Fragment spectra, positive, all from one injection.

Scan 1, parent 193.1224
(97.992 749)
(105.070 1694) C8H9+
(117.072 847) C9H9+
(119.014 1075)
(119.083 1042)
(127.983 586)
(128.064 3322)
(131.085 6484) C10H11+
(132.089 651)
(133.102 749) C10H13+
(143.085 9999)
(144.094 1597)
(145.068 749)
(145.102 554) C11H13+
(146.029 847)
(153.956 651)
(161.096 6025) C11H13O+
(164.007 424)
(175.109 879)
(189.046 1009)
(193.122 2085) C12H17O2+ (precursor)
Interpretation: Ion formula C12H17O2+; adduct and structure open. A better scan would help confirm this. Confidence 0.92. It comes off at 160 s.

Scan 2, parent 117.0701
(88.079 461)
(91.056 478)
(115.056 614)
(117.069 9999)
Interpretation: Ion formula C9H9+; adduct and structure open. It comes off at 162 s.

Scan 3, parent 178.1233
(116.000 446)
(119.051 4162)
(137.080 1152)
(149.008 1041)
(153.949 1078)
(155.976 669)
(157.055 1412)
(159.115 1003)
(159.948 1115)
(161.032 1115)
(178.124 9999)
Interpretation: Best ion formula, uncertain: C11H16NO+. It comes off at 171 s.

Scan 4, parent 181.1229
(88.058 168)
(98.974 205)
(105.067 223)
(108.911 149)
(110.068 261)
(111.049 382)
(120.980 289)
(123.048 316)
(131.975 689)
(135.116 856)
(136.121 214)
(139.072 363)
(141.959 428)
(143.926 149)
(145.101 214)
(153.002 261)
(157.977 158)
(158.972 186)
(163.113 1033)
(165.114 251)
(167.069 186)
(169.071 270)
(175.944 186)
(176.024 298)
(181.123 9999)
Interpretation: Ion C11H17O2+, likely [M+H]+ of C11H16O2; structure open. It comes off at 177 s.

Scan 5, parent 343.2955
(85.032 1080)
(123.116 224)
(160.119 491)
(163.077 365)
(166.128 266)
(176.928 365)
(183.172 715)
(196.989 449)
(200.915 351)
(208.940 491)
(220.919 435)
(221.124 449)
(229.108 463)
(240.186 266)
(240.232 9999) C15H30NO+
(241.236 2146)
(260.067 519)
(267.884 351)
(270.889 463)
(275.920 252)
(283.090 238)
(283.109 238)
(283.152 252)
(285.149 351)
(297.157 533)
(323.245 323)
(341.255 238)
(343.293 1374)
Interpretation: Best ion formula, uncertain: C19H39N2O3+. Class: Carboxylic acids and derivatives. Confidence 0.90. It comes off at 184 s.

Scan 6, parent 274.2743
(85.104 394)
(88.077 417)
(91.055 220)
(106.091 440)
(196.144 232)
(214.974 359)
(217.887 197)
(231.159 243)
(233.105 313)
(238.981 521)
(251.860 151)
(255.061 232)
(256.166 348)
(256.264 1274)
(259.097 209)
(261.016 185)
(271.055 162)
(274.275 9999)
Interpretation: Ion formula C16H36NO2+; adduct and structure open. It comes off at 184 s.

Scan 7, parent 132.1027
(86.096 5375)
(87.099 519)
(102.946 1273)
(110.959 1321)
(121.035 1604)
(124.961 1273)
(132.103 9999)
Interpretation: Ion C6H14NO2+, likely [M+H]+ of C6H13NO2; structure open. It comes off at 197 s.

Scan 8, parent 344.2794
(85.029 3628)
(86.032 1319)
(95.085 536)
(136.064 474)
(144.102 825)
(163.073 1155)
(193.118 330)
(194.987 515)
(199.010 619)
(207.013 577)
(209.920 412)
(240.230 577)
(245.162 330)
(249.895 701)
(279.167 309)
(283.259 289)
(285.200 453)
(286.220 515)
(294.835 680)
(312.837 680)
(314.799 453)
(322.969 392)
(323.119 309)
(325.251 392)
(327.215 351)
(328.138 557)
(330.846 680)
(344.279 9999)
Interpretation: Ion formula C19H38NO4+; adduct and structure open. It comes off at 198 s.

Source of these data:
Organism: Mus musculus
Acquired on: maXis
Health: autism spectrum disorder model
Dataset: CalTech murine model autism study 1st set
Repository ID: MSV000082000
